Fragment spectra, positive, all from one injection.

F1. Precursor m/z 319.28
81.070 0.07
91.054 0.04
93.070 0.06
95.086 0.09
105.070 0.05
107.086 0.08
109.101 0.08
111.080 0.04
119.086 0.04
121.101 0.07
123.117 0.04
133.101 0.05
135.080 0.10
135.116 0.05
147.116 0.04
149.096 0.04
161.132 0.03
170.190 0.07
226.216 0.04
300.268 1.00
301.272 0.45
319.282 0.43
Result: Small ions: 109.101 C8H13+, 107.086 C8H11+, 95.086 C7H11+, 93.070 C7H9+, 81.070 C6H9+. RT = 270 s

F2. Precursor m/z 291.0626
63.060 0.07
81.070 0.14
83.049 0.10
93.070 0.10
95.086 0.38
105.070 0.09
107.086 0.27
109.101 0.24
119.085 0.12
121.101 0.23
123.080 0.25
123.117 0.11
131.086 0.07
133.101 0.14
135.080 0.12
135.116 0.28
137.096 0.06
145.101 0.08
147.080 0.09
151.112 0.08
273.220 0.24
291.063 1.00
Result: Small ions: 131.086 C10H11+, 119.085 C9H11+, 109.101 C8H13+, 107.086 C8H11+, 105.070 C8H9+, 95.086 C7H11+, 93.070 C7H9+, 83.049 C5H7O+, 81.070 C6H9+. RT = 272 s

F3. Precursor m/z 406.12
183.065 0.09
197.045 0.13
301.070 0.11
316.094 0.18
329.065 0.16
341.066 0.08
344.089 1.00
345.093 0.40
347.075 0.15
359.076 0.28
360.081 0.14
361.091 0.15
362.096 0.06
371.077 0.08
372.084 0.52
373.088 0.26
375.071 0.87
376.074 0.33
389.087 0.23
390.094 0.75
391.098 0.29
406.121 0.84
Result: [M+H]+ of C20H20O9; a weak lead is COc1cc(-c2oc3cc(O)c(OC)c(O)c3c(=O)c2OC)cc(OC)c1OC or something close to it. The selected precursor is its M+1 isotope peak. Estimated probability 0.68. RT = 274 s

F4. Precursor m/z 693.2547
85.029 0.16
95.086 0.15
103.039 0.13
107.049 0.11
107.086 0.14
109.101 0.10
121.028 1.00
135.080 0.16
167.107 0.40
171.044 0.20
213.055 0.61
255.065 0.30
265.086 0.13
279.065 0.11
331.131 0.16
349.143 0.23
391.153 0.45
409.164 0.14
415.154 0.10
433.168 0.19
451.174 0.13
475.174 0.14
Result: Small ions: 109.101 C8H13+, 107.086 C8H11+, 107.049 C7H7O+, 103.039 C4H7O3+, 95.086 C7H11+, 85.029 C4H5O2+. RT = 278 s

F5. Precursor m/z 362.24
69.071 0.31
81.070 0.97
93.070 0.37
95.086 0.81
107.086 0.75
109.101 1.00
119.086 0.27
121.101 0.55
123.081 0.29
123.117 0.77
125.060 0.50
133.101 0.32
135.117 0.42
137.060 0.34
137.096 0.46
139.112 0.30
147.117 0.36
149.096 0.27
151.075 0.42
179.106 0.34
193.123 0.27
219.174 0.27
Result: Small ions: 147.117 C11H15+, 125.060 C7H9O2+, 123.081 C8H11O+, 119.086 C9H11+, 109.101 C8H13+, 107.086 C8H11+, 95.086 C7H11+, 93.070 C7H9+, 81.070 C6H9+, 69.071 C5H9+. RT = 278 s

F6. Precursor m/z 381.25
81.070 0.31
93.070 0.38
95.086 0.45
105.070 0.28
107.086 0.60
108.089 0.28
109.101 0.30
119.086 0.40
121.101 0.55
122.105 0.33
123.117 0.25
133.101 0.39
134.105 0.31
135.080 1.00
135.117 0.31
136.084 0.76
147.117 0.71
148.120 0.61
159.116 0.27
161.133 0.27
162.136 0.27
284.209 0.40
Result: Small ions: 161.133 C12H17+, 159.116 C12H15+, 147.117 C11H15+, 119.086 C9H11+, 109.101 C8H13+, 107.086 C8H11+, 105.070 C8H9+, 95.086 C7H11+, 93.070 C7H9+, 81.070 C6H9+. RT = 279 s

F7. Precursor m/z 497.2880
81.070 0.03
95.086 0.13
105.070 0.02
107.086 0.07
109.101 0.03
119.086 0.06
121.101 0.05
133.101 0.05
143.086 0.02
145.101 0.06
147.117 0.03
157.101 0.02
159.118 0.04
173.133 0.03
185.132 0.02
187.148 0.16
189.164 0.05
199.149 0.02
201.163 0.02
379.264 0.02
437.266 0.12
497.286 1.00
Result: Small ions: 173.133 C13H17+, 159.118 C12H15+, 157.101 C12H13+, 147.117 C11H15+, 145.101 C11H13+, 143.086 C11H11+, 119.086 C9H11+, 109.101 C8H13+, 107.086 C8H11+, 105.070 C8H9+, 95.086 C7H11+, 81.070 C6H9+. RT = 281 s

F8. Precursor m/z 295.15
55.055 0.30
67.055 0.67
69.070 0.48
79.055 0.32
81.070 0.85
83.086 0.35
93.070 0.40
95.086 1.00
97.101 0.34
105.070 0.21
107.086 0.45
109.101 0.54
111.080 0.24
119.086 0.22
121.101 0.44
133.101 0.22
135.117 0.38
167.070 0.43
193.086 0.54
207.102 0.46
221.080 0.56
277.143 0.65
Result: Small ions: 119.086 C9H11+, 109.101 C8H13+, 107.086 C8H11+, 105.070 C8H9+, 97.101 C7H13+, 95.086 C7H11+, 93.070 C7H9+, 83.086 C6H11+, 81.070 C6H9+, 79.055 C6H7+, 69.070 C5H9+, 67.055 C5H7+, 55.055 C4H7+. RT = 282 s

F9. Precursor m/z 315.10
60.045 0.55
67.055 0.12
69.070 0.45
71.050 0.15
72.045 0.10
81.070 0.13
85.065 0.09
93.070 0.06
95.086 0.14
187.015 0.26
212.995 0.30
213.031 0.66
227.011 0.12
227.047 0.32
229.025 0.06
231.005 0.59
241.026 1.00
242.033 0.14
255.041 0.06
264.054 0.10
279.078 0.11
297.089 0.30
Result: Small ions: 95.086 C7H11+, 93.070 C7H9+, 85.065 C5H9O+, 81.070 C6H9+, 72.045 C3H6NO+, 71.050 C4H7O+, 69.070 C5H9+, 67.055 C5H7+, 60.045 C2H6NO+. RT = 283 s

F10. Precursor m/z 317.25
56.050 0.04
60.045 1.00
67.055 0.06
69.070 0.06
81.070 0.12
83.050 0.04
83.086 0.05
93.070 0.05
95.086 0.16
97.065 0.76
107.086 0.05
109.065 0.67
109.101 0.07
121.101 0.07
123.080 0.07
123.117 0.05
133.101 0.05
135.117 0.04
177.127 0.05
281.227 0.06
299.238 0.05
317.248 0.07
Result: Small ions: 109.101 C8H13+, 109.065 C7H9O+, 107.086 C8H11+, 97.065 C6H9O+, 95.086 C7H11+, 93.070 C7H9+, 81.070 C6H9+, 69.070 C5H9+, 67.055 C5H7+, 60.045 C2H6NO+. RT = 284 s

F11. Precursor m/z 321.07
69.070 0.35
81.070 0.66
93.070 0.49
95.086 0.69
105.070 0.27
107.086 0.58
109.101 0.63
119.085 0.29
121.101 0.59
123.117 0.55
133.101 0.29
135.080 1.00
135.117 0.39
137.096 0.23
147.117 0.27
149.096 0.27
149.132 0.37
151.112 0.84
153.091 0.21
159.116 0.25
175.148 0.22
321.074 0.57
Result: Small ions: 119.085 C9H11+, 109.101 C8H13+, 107.086 C8H11+, 105.070 C8H9+, 95.086 C7H11+, 93.070 C7H9+, 81.070 C6H9+, 69.070 C5H9+. RT = 286 s

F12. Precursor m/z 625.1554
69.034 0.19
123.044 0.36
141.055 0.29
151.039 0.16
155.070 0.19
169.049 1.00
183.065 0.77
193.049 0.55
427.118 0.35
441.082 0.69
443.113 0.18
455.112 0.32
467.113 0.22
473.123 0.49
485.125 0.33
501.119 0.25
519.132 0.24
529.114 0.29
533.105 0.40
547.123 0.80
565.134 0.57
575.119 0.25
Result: Small ions: 123.044 C7H7O2+, 69.034 C4H5O+. RT = 287 s

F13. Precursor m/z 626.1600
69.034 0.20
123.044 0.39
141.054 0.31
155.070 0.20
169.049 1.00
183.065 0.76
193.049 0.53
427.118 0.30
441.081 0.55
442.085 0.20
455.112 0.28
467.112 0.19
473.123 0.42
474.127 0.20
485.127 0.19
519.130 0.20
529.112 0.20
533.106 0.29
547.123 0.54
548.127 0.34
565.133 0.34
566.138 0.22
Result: Ion C31H29O14+, likely [M+H]+ of C31H28O14; structure open. The selected precursor is its M+1 isotope peak. Estimated probability 0.92. RT = 288 s

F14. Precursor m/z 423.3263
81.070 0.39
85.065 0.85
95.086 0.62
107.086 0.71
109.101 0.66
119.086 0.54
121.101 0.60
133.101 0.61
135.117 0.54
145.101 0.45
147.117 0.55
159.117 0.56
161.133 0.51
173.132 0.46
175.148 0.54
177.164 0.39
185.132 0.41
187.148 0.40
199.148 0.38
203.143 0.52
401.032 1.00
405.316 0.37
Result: Small ions: 173.132 C13H17+, 161.133 C12H17+, 159.117 C12H15+, 147.117 C11H15+, 145.101 C11H13+, 119.086 C9H11+, 109.101 C8H13+, 107.086 C8H11+, 95.086 C7H11+, 85.065 C5H9O+, 81.070 C6H9+. RT = 293 s

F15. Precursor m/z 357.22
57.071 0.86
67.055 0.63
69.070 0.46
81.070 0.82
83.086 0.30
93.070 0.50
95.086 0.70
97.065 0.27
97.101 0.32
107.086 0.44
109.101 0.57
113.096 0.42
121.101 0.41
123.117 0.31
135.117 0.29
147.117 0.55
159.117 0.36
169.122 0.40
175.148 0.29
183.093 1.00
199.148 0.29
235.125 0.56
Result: Small ions: 159.117 C12H15+, 147.117 C11H15+, 113.096 C7H13O+, 109.101 C8H13+, 107.086 C8H11+, 97.101 C7H13+, 97.065 C6H9O+, 95.086 C7H11+, 93.070 C7H9+, 83.086 C6H11+, 81.070 C6H9+, 69.070 C5H9+, 67.055 C5H7+, 57.071 C4H9+. RT = 296 s

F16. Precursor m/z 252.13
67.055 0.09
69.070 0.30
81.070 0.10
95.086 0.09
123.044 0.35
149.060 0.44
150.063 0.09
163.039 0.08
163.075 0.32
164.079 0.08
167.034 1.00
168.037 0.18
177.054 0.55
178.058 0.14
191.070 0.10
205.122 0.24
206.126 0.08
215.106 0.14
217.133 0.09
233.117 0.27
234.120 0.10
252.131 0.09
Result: Unknown. RT = 297 s

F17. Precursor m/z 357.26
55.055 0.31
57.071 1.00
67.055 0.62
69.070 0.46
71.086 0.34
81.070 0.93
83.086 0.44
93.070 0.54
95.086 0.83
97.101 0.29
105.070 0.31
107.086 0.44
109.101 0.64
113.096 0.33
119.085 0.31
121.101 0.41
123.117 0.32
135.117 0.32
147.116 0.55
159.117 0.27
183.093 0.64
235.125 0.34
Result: Small ions: 159.117 C12H15+, 147.116 C11H15+, 119.085 C9H11+, 113.096 C7H13O+, 109.101 C8H13+, 107.086 C8H11+, 105.070 C8H9+, 97.101 C7H13+, 95.086 C7H11+, 93.070 C7H9+, 83.086 C6H11+, 81.070 C6H9+, 71.086 C5H11+, 69.070 C5H9+, 67.055 C5H7+, 57.071 C4H9+, 55.055 C4H7+. RT = 297 s

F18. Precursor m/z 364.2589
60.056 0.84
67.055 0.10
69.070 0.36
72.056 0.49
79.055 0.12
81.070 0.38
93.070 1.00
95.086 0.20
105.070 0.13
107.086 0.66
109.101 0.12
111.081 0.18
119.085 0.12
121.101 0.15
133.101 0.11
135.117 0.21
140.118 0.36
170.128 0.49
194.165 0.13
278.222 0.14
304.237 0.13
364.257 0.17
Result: Small ions: 170.128 C8H16N3O+, 140.118 C7H14N3+, 119.085 C9H11+, 111.081 C7H11O+, 109.101 C8H13+, 107.086 C8H11+, 105.070 C8H9+, 95.086 C7H11+, 93.070 C7H9+, 81.070 C6H9+, 79.055 C6H7+, 69.070 C5H9+, 67.055 C5H7+. RT = 299 s

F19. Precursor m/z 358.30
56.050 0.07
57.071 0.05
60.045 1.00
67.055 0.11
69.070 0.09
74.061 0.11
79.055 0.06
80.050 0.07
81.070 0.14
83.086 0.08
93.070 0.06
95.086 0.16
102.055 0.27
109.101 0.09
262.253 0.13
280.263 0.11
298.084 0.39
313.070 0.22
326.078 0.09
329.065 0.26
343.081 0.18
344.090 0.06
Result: Small ions: 109.101 C8H13+, 102.055 C4H8NO2+, 95.086 C7H11+, 93.070 C7H9+, 83.086 C6H11+, 81.070 C6H9+, 80.050 C5H6N+, 79.055 C6H7+, 74.061 C3H8NO+, 69.070 C5H9+, 67.055 C5H7+, 60.045 C2H6NO+, 57.071 C4H9+, 56.050 C3H6N+. RT = 307 s

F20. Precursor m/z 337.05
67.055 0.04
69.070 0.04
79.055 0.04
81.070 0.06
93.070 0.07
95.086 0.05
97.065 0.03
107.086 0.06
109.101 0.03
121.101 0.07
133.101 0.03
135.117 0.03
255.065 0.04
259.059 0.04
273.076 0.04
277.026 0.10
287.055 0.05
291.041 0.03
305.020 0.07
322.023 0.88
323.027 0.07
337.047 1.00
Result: Small ions: 107.086 C8H11+, 95.086 C7H11+, 93.070 C7H9+, 81.070 C6H9+. RT = 310 s

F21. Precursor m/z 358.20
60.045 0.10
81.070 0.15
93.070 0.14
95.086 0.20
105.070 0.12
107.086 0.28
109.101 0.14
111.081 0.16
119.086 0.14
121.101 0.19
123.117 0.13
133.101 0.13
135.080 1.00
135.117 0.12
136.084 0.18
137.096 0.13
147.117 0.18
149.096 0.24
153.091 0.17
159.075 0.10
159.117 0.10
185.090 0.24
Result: Small ions: 159.117 C12H15+, 147.117 C11H15+, 119.086 C9H11+, 111.081 C7H11O+, 109.101 C8H13+, 107.086 C8H11+, 105.070 C8H9+, 95.086 C7H11+, 93.070 C7H9+, 81.070 C6H9+, 60.045 C2H6NO+. RT = 311 s

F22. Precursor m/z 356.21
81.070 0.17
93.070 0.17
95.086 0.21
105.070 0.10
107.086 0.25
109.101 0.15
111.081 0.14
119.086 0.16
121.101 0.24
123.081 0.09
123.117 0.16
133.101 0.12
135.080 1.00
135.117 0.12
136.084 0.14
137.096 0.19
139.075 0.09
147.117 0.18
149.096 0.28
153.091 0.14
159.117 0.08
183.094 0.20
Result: Small ions: 159.117 C12H15+, 147.117 C11H15+, 119.086 C9H11+, 111.081 C7H11O+, 109.101 C8H13+, 107.086 C8H11+, 105.070 C8H9+, 95.086 C7H11+, 93.070 C7H9+, 81.070 C6H9+. RT = 316 s

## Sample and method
Organism or sample type: Euphorbiaceae
Instrument: Q-Exactive Plus
Preparation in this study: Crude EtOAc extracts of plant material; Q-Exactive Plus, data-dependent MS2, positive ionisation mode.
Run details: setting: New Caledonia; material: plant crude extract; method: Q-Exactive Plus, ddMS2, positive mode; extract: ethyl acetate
Data set: New Caledonian Euphorbiaceae part1
Keywords: euphorbiaceae, new-caledonia
